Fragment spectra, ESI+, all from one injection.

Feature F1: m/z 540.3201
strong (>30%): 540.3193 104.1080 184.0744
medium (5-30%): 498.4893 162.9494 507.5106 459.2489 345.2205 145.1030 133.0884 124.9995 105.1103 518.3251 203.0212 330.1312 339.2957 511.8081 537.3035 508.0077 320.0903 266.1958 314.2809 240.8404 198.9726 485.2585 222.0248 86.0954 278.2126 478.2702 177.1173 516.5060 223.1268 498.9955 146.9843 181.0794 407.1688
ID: Small ions: 145.1030 C11H13+, 104.1080 C5H14NO+. Possible markers: 104.1080 (choline). Elutes at 506 s.

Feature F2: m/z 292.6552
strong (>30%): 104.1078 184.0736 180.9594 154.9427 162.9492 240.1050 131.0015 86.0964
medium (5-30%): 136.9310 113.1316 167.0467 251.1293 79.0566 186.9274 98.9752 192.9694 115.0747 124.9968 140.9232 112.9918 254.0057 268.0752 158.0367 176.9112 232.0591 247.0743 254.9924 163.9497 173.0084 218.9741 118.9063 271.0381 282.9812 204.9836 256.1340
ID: Small ions: 86.0964 C5H12N+. Elutes at 506 s.

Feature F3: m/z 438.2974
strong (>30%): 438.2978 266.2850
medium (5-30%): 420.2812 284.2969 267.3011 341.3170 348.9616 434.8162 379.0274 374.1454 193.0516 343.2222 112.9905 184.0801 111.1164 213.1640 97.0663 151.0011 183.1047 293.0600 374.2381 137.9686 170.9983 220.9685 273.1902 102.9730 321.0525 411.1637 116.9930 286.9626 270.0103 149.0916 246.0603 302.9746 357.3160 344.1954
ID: Tentatively the lipid LPE O-16:1 (C21H44NO6P, [M+H]+). This scan alone may not settle the call. Elutes at 513 s.

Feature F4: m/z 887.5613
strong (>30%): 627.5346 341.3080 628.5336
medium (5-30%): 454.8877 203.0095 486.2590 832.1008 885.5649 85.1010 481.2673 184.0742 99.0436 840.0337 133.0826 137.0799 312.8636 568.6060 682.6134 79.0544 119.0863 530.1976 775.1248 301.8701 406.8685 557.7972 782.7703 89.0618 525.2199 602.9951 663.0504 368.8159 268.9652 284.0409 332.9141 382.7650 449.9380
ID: Best ion formula, uncertain: C47H84O13P+. This scan alone may not settle the call. Elutes at 525 s.

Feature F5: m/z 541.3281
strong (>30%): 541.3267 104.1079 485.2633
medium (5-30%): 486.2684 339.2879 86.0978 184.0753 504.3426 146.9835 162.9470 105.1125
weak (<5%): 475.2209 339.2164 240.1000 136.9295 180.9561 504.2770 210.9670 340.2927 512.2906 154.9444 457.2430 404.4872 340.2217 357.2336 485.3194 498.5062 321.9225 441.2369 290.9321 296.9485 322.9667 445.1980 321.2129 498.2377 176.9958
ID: Small ions: 104.1079 C5H14NO+, 86.0978 C5H12N+. Possible markers: 104.1079 (choline). Elutes at 515 s.

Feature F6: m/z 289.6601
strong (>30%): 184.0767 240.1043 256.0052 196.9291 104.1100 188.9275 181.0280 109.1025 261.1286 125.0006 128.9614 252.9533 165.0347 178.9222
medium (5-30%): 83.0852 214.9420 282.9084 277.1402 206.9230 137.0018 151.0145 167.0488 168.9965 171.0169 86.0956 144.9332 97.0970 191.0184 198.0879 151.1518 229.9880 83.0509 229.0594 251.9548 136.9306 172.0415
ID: Small ions: 86.0956 C5H12N+, 83.0852 C6H11+, 83.0509 C5H7O+. Possible markers: 86.0956 (leucine or isoleucine immonium). Elutes at 515 s.

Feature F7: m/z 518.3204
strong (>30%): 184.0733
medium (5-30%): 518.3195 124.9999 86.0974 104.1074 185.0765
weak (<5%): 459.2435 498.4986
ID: Ion formula C24H50NNaO7P+; adduct and structure open. Class: Glycerophospholipids. This scan alone may not settle the call. Elutes at 509 s.

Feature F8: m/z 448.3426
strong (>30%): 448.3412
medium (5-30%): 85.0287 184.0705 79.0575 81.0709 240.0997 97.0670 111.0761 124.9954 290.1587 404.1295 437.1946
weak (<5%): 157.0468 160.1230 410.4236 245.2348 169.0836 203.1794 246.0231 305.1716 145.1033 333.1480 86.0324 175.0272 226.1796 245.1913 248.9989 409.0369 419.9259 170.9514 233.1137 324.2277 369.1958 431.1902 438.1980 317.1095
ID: Small ions: 85.0287 C4H5O2+, 81.0709 C6H9+. Elutes at 514 s.

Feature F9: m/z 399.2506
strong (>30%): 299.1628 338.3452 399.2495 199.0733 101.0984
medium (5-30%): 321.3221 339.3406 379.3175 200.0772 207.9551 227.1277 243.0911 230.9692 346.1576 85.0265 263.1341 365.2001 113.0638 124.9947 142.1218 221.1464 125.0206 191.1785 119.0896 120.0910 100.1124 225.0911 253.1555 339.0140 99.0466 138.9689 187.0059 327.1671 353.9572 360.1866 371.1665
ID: Main product ions: 299.1628 C12H28O6P+, 225.0911 C8H18O5P+, 199.0733 C6H16O5P+. [M+H]+ of C18H39O7P; best candidate, uncertain: Tri(butoxyethyl)phosphate, CCCCOCCOP(=O)(OCCOCCCC)OCCOCCCC. Some main peaks are unassigned, so the spectrum may be mixed. Elutes at 524 s.

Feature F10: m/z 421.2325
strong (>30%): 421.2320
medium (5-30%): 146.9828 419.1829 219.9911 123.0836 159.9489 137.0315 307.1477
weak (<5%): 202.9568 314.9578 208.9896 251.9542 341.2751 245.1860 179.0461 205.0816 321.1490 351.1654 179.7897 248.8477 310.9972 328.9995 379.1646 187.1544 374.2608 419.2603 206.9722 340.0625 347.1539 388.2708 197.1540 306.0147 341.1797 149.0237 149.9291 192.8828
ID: Best ion formula, uncertain: C18H39NaO7P+. This scan alone may not settle the call. Elutes at 524 s.

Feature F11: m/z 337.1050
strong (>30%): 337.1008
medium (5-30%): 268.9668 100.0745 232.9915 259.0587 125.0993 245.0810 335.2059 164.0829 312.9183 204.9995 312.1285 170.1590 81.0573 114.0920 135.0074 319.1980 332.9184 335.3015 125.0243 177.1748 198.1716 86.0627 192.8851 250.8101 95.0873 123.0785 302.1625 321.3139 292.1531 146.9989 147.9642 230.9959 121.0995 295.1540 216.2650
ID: Losses from the precursor: C6H6 to 259.0587. Small ions: 95.0873 C7H11+. Elutes at 512 s.

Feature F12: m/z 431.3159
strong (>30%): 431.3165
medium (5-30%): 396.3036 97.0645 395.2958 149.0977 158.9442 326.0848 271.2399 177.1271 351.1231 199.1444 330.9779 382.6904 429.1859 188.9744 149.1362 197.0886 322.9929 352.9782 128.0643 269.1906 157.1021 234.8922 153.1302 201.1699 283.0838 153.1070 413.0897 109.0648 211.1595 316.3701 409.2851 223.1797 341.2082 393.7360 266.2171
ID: Losses from the precursor: 2 H2O to 395.2958. Best ion formula, uncertain: C27H43O4+. Elutes at 500 s.

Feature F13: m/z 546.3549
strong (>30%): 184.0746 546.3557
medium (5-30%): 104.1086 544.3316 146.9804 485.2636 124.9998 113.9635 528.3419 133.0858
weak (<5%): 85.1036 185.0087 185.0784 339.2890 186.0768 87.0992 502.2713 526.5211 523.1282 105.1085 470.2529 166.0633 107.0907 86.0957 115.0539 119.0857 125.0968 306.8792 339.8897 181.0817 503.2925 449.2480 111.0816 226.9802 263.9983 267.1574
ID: Peaks explained: 184.0746 C5H15NO4P+, 124.9998 C2H6O4P+, 104.1086 C5H14NO+. Ion C28H53NO7P+, likely [M+H]+ of C28H52NO7P; structure open. Class: Glycerophospholipids. Elutes at 509 s.

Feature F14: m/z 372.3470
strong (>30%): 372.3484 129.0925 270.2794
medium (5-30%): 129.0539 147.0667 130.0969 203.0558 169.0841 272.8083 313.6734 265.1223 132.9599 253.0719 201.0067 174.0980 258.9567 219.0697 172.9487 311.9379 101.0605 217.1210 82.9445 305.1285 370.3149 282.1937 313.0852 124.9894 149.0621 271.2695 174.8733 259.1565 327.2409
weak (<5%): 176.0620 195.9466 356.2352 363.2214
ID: Best ion formula, uncertain: C22H46NO3+. Elutes at 512 s.

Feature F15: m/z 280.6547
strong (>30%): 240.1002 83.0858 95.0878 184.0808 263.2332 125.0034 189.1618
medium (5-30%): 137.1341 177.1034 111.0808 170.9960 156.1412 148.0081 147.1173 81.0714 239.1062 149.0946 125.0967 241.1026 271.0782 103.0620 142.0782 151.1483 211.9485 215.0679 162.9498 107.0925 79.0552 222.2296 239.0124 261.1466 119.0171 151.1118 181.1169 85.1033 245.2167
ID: Likely inorganic or metal-containing ion. This scan alone may not settle the call. Elutes at 509 s.

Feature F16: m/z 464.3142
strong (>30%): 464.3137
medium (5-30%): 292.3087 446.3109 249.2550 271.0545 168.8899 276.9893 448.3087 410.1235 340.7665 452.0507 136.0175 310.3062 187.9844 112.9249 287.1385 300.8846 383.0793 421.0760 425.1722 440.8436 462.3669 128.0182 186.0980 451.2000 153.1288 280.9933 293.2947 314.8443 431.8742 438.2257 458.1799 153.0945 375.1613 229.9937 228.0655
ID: Best ion formula, uncertain: C23H47NO6P+. This scan alone may not settle the call. Some main peaks are unassigned, so the spectrum may be mixed. Elutes at 525 s.

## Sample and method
Sample origin: Mus musculus
MS platform: maXis 4G
Sample: setting: germ-free; extract: methanol; material: peripheral blood plasma; dose: undiluted
Title: GF vs SPF murine portal peripheral blood
Keywords: blood, mouse, bile acids, portal, peripheral, SPF
Accession: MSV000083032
